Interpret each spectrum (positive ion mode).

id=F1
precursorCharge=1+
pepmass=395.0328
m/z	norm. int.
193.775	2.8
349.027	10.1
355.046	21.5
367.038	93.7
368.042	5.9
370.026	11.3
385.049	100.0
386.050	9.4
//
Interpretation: Neutral losses: CO to 367.038, CH2O2 to 349.027. It comes off at 3.6 min.

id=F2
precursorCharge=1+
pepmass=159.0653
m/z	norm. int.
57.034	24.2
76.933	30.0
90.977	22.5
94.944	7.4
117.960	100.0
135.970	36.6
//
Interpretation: Reads as inorganic or metal-containing ion. It comes off at 4.1 min.

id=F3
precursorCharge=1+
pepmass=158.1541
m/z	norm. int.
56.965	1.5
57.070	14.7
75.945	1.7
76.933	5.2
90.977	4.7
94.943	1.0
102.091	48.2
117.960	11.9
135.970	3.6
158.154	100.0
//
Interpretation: Ion C9H20NO+, likely [M+H]+ of C9H19NO; structure open. A better scan would help confirm this. It comes off at 4.6 min.
Assigned peaks: 158.154 C9H20NO+ precursor | 102.091 C5H12NO+ (loss of C4H8) | 57.070 C4H9+ (loss of C5H11NO)

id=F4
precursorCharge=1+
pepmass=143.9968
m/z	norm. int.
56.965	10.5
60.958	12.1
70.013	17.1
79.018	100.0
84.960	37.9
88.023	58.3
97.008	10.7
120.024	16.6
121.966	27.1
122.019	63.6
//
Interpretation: No confident match or formula. It comes off at 4.8 min.

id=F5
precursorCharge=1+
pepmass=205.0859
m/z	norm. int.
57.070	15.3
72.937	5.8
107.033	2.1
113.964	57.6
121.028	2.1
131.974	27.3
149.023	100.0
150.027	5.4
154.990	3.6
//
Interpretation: [M+H-H2O]+ of C12H14O4, probably Monobutyl phthalate, CCCCOC(=O)c1ccccc1C(=O)O. It comes off at 6.8 min.
Assigned peaks: 149.023 C8H5O3+ (piece *C(=O)c1ccccc1C(=O)O) | 57.070 C4H9+ (piece *CCCC)
Ranked candidates for C12H14O4 [M+H-H2O]+: Monobutyl phthalate, CCCCOC(=O)c1ccccc1C(=O)O, p=0.74 | not listed, p=0.26

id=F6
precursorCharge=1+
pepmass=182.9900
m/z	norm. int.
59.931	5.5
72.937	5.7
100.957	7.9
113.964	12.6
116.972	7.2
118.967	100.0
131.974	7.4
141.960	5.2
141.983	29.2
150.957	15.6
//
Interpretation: Reads as inorganic or metal-containing ion. It comes off at 7.1 min.

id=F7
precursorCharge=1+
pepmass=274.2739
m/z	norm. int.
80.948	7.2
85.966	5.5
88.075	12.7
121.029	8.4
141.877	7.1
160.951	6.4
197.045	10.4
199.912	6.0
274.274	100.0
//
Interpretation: Composition C16H36NO2+; not identified further. It comes off at 7.2 min.

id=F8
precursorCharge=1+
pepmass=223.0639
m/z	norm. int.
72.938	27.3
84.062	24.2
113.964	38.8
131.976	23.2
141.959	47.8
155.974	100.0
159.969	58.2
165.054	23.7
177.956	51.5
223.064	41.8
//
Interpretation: Reads as inorganic or metal-containing ion. It comes off at 7.6 min.

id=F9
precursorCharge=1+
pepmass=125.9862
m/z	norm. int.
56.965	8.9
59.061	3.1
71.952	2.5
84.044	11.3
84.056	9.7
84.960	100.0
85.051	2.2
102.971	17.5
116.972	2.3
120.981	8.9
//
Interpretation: Likely calcium adduct ion: CaC3H4NO2+. It comes off at 7.7 min.

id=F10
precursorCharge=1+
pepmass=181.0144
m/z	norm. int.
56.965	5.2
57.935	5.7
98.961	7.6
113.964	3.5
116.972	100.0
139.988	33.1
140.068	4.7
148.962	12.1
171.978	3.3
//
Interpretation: Reads as inorganic or metal-containing ion. It comes off at 8.1 min.

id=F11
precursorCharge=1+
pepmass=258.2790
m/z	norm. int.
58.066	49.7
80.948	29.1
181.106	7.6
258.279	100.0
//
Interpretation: Ion C16H36NO+, likely [M+H]+ of C16H35NO; structure open. It comes off at 8.1 min.
Assigned peaks: 258.279 C16H36NO+ precursor | 58.066 C3H8N+

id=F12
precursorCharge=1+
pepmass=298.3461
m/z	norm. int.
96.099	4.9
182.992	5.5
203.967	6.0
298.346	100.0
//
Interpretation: Tentative composition C20H44N+. It comes off at 8.8 min.

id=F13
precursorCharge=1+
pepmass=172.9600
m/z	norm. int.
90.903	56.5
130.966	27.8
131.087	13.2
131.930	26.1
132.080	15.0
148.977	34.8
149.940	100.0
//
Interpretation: Reads as inorganic or metal-containing ion. It comes off at 9.0 min.

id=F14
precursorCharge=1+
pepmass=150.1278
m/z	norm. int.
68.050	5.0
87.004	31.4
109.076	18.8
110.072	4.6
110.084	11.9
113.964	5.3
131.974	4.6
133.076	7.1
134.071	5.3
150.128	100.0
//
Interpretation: Tentative composition C10H16N+. It comes off at 9.1 min.

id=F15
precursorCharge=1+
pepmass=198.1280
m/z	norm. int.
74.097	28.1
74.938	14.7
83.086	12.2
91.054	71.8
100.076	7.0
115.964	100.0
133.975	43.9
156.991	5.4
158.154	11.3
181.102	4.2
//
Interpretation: Composition C14H16N+; not identified further. Much of the strong signal is not assigned to this ion. It comes off at 9.2 min.

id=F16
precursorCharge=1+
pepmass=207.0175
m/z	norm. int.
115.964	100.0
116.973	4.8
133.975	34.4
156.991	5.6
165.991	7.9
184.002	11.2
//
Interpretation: Reads as inorganic or metal-containing ion. It comes off at 9.6 min.

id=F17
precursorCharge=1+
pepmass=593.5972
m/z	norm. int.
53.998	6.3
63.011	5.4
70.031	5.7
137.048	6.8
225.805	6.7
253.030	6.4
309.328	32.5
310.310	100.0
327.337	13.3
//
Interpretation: Likely CCCCCCCCCCCCCCCCCC(=O)NCCNC(=O)CCCCCCCCCCCCCCCCC or a close isomer (C38H76N2O2, [M+H]+). Class: Fatty Acyls. It comes off at 9.8 min.
Assigned peaks: 327.337 C20H43N2O+ | 310.310 C20H40NO+ | 309.328 C20H41N2+ | 53.998 C2NO+
Ranked candidates for C38H76N2O2 [M+H]+: CCCCCCCCCCCCCCCCCC(=O)NCCNC(=O)CCCCCCCCCCCCCCCCC, p=0.73 | not listed, p=0.27

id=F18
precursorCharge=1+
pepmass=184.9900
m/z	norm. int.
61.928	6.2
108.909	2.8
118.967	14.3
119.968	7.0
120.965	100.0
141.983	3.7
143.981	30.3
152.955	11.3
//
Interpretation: Reads as inorganic or metal-containing ion. It comes off at 11.1 min.

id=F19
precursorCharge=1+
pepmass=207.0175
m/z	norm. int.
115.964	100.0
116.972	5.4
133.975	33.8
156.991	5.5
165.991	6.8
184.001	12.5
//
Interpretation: Reads as inorganic or metal-containing ion. A better scan would help confirm this. It comes off at 11.2 min.

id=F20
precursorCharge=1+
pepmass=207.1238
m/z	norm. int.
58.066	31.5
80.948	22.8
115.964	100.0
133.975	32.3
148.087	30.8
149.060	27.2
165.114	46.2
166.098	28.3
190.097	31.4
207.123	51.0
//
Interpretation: Tentative composition C10H15N4O+. It comes off at 11.8 min.
Assigned peaks: 207.123 C10H15N4O+ precursor | 190.097 C10H12N3O+ (loss of NH3) | 166.098 C8H12N3O+ (loss of C2H3N) | 165.114 C8H13N4+ (loss of C2H2O) | 148.087 C8H10N3+ (loss of C2H5NO) | 58.066 C3H8N+ (loss of C7H7N3O)

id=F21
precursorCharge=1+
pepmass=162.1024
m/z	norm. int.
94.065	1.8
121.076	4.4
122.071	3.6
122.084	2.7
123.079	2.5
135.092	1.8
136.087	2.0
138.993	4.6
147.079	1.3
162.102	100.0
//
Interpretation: Composition C9H12N3+; not identified further. It comes off at 11.8 min.
Assigned peaks: 162.102 C9H12N3+ precursor | 147.079 C8H9N3+• | 136.087 C7H10N3+ (loss of C2H2) | 135.092 C8H11N2+ (loss of HCN) | 123.079 C6H9N3+• | 122.084 C7H10N2+• | 122.071 C6H8N3+ (loss of C3H4) | 121.076 C7H9N2+ (loss of C2H3N) | 94.065 C6H8N+ (loss of C3H4N2)

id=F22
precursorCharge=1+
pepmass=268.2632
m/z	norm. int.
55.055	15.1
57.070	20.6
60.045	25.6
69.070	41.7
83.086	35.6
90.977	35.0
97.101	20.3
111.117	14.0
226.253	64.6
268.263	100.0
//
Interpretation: Tentative composition C17H34NO+. It comes off at 11.8 min.
Assigned peaks: 268.263 C17H34NO+ precursor | 226.253 C15H32N+ (loss of C2H2O) | 111.117 C8H15+ (loss of C9H19NO) | 97.101 C7H13+ (loss of C10H21NO) | 83.086 C6H11+ (loss of C11H23NO) | 69.070 C5H9+ (loss of C12H25NO) | 60.045 C2H6NO+ | 57.070 C4H9+ | 55.055 C4H7+

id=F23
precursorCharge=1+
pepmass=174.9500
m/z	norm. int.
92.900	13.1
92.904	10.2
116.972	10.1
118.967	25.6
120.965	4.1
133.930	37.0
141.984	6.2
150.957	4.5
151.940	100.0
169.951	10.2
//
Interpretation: Reads as inorganic or metal-containing ion. It comes off at 11.9 min.

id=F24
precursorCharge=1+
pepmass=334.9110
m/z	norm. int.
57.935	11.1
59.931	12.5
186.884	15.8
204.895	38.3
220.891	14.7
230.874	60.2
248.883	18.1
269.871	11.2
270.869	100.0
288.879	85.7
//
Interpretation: Reads as inorganic or metal-containing ion. It comes off at 11.9 min.

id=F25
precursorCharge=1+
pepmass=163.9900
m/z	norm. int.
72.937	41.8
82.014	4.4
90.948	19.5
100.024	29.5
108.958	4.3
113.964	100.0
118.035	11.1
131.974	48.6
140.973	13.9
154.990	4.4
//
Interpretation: Reads as inorganic or metal-containing ion. It comes off at 11.9 min.

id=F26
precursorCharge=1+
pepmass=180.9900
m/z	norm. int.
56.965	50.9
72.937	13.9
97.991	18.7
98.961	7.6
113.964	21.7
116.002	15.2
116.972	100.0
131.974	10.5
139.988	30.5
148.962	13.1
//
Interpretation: Reads as inorganic or metal-containing ion. It comes off at 12.0 min.

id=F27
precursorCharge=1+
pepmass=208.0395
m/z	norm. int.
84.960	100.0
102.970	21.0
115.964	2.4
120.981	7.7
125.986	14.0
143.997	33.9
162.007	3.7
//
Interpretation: Likely calcium adduct ion: CaC7H10N3O2+. It comes off at 12.0 min.

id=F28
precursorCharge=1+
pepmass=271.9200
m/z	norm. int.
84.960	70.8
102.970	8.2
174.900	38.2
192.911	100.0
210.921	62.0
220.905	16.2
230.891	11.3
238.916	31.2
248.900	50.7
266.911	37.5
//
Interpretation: Reads as inorganic or metal-containing ion. It comes off at 12.4 min.

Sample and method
Acquired on: Q Exactive
Run type: blank
Study: Fecal characterization test dataset
